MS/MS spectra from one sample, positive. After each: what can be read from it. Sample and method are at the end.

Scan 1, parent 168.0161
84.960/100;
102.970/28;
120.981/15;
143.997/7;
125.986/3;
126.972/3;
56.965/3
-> Reads as inorganic or metal-containing ion. Retention 6.4 min.

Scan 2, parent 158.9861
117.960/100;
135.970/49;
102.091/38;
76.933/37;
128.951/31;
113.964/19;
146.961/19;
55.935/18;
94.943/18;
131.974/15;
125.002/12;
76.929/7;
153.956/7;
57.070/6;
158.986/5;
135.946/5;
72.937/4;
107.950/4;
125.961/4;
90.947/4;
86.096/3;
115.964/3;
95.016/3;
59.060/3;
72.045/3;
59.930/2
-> Reads as inorganic or metal-containing ion. Retention 6.4 min.

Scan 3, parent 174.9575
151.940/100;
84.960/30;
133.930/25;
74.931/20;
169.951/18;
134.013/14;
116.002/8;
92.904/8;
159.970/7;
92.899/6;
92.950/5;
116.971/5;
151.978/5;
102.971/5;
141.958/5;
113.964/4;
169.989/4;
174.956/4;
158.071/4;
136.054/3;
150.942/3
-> Reads as inorganic or metal-containing ion. Retention 6.5 min.

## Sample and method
Mass spectrometer: Q Exactive
Sample: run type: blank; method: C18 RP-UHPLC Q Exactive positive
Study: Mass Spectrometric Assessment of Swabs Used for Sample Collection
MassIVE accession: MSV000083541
